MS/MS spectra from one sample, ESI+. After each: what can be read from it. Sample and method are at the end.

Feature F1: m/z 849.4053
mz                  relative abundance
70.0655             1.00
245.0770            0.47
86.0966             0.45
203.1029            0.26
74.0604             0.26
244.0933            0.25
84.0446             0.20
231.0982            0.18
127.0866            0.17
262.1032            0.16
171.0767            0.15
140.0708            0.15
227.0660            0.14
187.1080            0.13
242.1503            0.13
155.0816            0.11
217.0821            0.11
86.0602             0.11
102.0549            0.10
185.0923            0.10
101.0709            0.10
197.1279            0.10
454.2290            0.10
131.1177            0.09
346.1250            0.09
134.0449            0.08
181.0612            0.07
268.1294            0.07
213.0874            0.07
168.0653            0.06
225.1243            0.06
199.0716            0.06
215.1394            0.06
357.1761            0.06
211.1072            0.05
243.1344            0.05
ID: By mass alone: 171.0767 C7H11N2O3+, 168.0653 C8H10NO3+, 155.0816 C7H11N2O2+, 140.0708 C7H10NO2+, 131.1177 C6H15N2O+, 127.0866 C6H11N2O+, 102.0549 C4H8NO2+, 101.0709 C4H9N2O+, 86.0966 C5H12N+, 86.0602 C4H8NO+, 84.0446 C4H6NO+, 74.0604 C3H8NO+, 70.0655 C4H8N+. Commonly read as 86.0966 (leucine or isoleucine immonium), 84.0446 (glutamate or glutamine fragment), 70.0655 (proline immonium), though other structures fit. Observed at 101 s.

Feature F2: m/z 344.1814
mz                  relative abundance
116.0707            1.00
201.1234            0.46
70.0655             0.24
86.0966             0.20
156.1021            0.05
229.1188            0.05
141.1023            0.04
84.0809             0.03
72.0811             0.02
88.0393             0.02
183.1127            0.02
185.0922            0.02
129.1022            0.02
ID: [M+H]+ of C15H25N3O6; a weak lead is Asp-Ile-Pro, CCC(C)C(NC(=O)C(N)CC(=O)O)C(=O)N1CCCC1C(=O)O or something close to it. Class: Carboxylic acids and derivatives. (p = 0.58). Observed at 101 s.
Candidates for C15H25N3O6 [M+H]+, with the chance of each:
- Asp-Ile-Pro, CCC(C)C(NC(=O)C(N)CC(=O)O)C(=O)N1CCCC1C(=O)O, p=58%
- Asp-Leu-Pro, CC(C)CC(NC(=O)C(N)CC(=O)O)C(=O)N1CCCC1C(=O)O, p=5%
- not listed, p=37%
Peak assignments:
- 70.0655 = C4H8N+
- 86.0966 = C5H12N+
- 116.0707 = C5H10NO2+
- 141.1023 = C7H13N2O+
- 156.1021 = C8H14NO2+ (C7H12N2O4 lost)
- 201.1234 = C9H17N2O3+ (C6H9NO3 lost)
- 229.1188 = C10H17N2O4+ (C5H9NO2 lost)

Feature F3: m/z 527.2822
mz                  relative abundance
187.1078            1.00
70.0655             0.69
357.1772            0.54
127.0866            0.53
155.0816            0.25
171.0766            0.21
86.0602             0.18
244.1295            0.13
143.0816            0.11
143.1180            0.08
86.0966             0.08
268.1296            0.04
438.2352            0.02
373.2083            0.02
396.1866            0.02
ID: C23H39N6O8+; most likely C23H38N6O8 as [M+H]+. No structure assigned. (p = 0.87). Observed at 101 s.
Peak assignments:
- 70.0655 = C4H8N+
- 86.0602 = C4H8NO+
- 86.0966 = C5H12N+
- 127.0866 = C6H11N2O+
- 143.0816 = C6H11N2O2+
- 143.1180 = C7H15N2O+
- 155.0816 = C7H11N2O2+
- 171.0766 = C7H11N2O3+
- 187.1078 = C8H15N2O3+
- 244.1295 = C10H18N3O4+
- 268.1296 = C12H18N3O4+
- 357.1772 = C15H25N4O6+ (C8H14N2O2 lost)

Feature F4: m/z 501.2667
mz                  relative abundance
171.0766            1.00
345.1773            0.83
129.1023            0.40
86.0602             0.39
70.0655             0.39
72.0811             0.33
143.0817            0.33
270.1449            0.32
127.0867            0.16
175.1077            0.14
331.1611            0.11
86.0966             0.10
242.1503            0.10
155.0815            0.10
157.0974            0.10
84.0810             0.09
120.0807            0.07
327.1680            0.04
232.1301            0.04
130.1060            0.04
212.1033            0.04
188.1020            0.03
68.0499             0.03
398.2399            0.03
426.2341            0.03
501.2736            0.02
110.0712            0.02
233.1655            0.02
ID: Ion formula probably C21H37N6O8+. (p = 0.69). Observed at 101 s.
Peak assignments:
- 70.0655 = C4H8N+
- 72.0811 = C4H10N+
- 84.0810 = C5H10N+
- 86.0602 = C4H8NO+
- 86.0966 = C5H12N+
- 120.0807 = C8H10N+
- 127.0867 = C6H11N2O+
- 129.1023 = C6H13N2O+
- 143.0817 = C6H11N2O2+
- 155.0815 = C7H11N2O2+
- 157.0974 = C7H13N2O2+
- 171.0766 = C7H11N2O3+
- 175.1077 = C7H15N2O3+
- 232.1301 = C9H18N3O4+
- 242.1503 = C11H20N3O3+
- 270.1449 = C12H20N3O4+
- 331.1611 = C13H23N4O6+ (C8H14N2O2 lost)
- 345.1773 = C14H25N4O6+ (C7H12N2O2 lost)

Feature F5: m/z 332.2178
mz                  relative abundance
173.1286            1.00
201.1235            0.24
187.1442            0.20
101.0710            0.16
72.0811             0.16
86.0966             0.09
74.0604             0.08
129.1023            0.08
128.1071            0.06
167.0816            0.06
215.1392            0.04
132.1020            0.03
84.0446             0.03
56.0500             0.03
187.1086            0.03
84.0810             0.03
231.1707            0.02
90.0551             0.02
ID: C15H30N3O5+; most likely C15H29N3O5 as [M+H]+. No structure assigned. (p = 0.99). Observed at 102 s.
Candidates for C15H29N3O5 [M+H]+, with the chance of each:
- Thr-Val-Leu, CC(C)CC(NC(=O)C(NC(=O)C(N)C(C)O)C(C)C)C(=O)O, p=20%
- Thr-Val-Ile, CCC(C)C(NC(=O)C(NC(=O)C(N)C(C)O)C(C)C)C(=O)O, p=14%
- not listed, p=66%
Peak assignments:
- 72.0811 = C4H10N+
- 74.0604 = C3H8NO+
- 86.0966 = C5H12N+
- 101.0710 = C4H9N2O+
- 128.1071 = C7H14NO+
- 129.1023 = C6H13N2O+
- 167.0816 = C8H11N2O2+ (C7H19NO3 lost)
- 173.1286 = C8H17N2O2+ (C7H13NO3 lost)
- 187.1442 = C9H19N2O2+ (C6H11NO3 lost)
- 201.1235 = C9H17N2O3+ (C6H13NO2 lost)
- 215.1392 = C10H19N2O3+ (C5H11NO2 lost)

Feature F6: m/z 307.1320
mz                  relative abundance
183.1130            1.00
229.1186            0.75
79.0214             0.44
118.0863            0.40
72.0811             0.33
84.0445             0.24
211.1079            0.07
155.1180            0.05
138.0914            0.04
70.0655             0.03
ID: Formula candidates: C12H23N2O5S+, score 0.36. By mass alone: 118.0863 C5H12NO2+, 84.0445 C4H6NO+, 72.0811 C4H10N+. Commonly read as 84.0445 (glutamate or glutamine fragment), though other structures fit. Observed at 103 s.

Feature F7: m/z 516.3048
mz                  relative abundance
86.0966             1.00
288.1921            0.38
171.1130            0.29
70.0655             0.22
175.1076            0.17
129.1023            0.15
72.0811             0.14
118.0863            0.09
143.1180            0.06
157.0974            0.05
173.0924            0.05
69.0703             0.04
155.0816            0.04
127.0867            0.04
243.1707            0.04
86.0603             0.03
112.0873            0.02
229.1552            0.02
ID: Formula candidates: C26H43N3NaO6+, score 0.15. By mass alone: 171.1130 C8H15N2O2+, 157.0974 C7H13N2O2+, 143.1180 C7H15N2O+, 129.1023 C6H13N2O+, 118.0863 C5H12NO2+, 86.0966 C5H12N+, 72.0811 C4H10N+, 70.0655 C4H8N+. Commonly read as 86.0966 (leucine or isoleucine immonium), 70.0655 (proline immonium), though other structures fit. Observed at 105 s.

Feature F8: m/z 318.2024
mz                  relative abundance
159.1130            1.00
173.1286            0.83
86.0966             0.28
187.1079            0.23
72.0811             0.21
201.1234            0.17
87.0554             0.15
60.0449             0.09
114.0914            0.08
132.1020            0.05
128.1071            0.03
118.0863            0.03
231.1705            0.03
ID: [M+H]+ of C14H27N3O5; a weak lead is Ser-Val-Leu, CC(C)CC(NC(=O)C(NC(=O)C(N)CO)C(C)C)C(=O)O or something close to it. Class: Carboxylic acids and derivatives. (p = 0.52). Observed at 106 s.
Candidates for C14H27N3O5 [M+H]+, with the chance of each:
- Ser-Val-Ile, CCC(C)C(NC(=O)C(NC(=O)C(N)CO)C(C)C)C(=O)O, p=20%
- Ser-Val-Leu, CC(C)CC(NC(=O)C(NC(=O)C(N)CO)C(C)C)C(=O)O, p=15%
- Ser-Leu-Val, CC(C)CC(NC(=O)C(N)CO)C(=O)NC(C(=O)O)C(C)C, p=7%
- not listed, p=58%
Peak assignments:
- 60.0449 = C2H6NO+
- 72.0811 = C4H10N+
- 86.0966 = C5H12N+
- 87.0554 = C3H7N2O+
- 114.0914 = C6H12NO+
- 132.1020 = C6H14NO2+ (C8H14N2O3 lost)
- 159.1130 = C7H15N2O2+ (C7H13NO3 lost)
- 173.1286 = C8H17N2O2+ (C6H11NO3 lost)
- 187.1079 = C8H15N2O3+ (C6H13NO2 lost)
- 201.1234 = C9H17N2O3+ (C5H11NO2 lost)

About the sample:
Sample origin: Bacteroides thetaiotaomicron
Instrument: Q Exactive
Preparation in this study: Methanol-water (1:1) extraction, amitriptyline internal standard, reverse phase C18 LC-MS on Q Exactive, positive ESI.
Strain: VPI-5482
Setting: anaerobic
Time: 6 h
Dose: 100 uL
Medium: diluted BHI
Extract: methanol-water (1:1)
Material: culture supernatant
Method: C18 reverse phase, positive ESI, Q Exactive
Treatment: reference chemical mix
Study: Bacteroides thetaiotaomicron
MassIVE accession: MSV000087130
